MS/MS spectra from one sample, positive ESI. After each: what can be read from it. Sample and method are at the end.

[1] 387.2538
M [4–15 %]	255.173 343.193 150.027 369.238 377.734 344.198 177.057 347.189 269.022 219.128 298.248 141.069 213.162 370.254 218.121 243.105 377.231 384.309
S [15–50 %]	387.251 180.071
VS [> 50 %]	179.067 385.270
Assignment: Tentative composition C24H35O4+. A better scan would help confirm this. Much of the strong signal is not assigned to this ion. Eluted at 8.2 min.

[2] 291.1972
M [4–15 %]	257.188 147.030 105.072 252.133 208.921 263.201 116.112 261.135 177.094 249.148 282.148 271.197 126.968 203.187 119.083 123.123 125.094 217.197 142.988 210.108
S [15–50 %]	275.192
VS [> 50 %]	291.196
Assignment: Tentative composition C18H27O3+. A better scan would help confirm this. Eluted at 4.5 min.

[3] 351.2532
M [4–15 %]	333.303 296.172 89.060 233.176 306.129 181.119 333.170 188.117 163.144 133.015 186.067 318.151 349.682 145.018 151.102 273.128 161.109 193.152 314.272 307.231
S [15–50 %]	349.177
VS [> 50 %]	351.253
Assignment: Tentative composition C19H36NaO4+. This ion alone may not settle the call. Eluted at 7.1 min.

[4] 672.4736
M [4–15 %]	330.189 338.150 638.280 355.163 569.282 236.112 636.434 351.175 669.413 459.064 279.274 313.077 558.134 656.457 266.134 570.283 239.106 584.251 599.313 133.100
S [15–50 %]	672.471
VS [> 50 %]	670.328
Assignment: Tentative composition C37H62N5O6+. This ion alone may not settle the call. Eluted at 5.9 min.

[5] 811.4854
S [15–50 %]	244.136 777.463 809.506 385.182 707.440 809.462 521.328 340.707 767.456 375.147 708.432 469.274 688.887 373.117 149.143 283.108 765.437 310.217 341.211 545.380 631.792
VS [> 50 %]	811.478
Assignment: Tentative composition C42H68N4NaO10+. This ion alone may not settle the call. Confidence 0.77. Eluted at 7.7 min.
Peak formulas, by exact mass: 811.478 C42H68N4NaO10+ (precursor); 765.437 C40H62N4NaO9+

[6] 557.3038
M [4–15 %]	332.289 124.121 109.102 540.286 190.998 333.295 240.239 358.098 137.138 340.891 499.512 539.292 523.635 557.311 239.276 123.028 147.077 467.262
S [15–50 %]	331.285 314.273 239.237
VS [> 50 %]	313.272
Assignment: Tentative composition C25H49O11S+. A better scan would help confirm this. Confidence 0.54. Eluted at 5.4 min.
Peak formulas, by exact mass: 539.292 C25H47O10S+; 331.285 C19H39O4+; 313.272 C19H37O3+; 239.276 C17H35+; 239.237 C16H31O+; 109.102 C8H13+

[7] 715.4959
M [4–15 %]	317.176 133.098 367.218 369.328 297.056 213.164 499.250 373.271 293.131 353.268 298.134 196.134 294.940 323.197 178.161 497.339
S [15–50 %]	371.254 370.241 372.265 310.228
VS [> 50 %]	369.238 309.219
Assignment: Tentative composition C44H68NaO6+. A better scan would help confirm this. Confidence 0.53. Eluted at 7.7 min.
Peak formulas, by exact mass: 497.339 C33H46NaO2+; 213.164 C16H21+

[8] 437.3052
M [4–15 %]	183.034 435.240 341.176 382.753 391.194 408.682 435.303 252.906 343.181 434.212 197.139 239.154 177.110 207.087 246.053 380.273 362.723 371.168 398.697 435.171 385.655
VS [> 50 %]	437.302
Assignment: Tentative composition C27H42NaO3+. This ion alone may not settle the call. Eluted at 7.6 min.

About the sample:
Sample origin: Cyanobacteria
Instrument: maXis
Preparation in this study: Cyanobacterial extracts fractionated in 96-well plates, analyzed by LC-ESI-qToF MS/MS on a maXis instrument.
Method: LC-ESI-qToF MS/MS, maXis
Title: Cyanobacteria
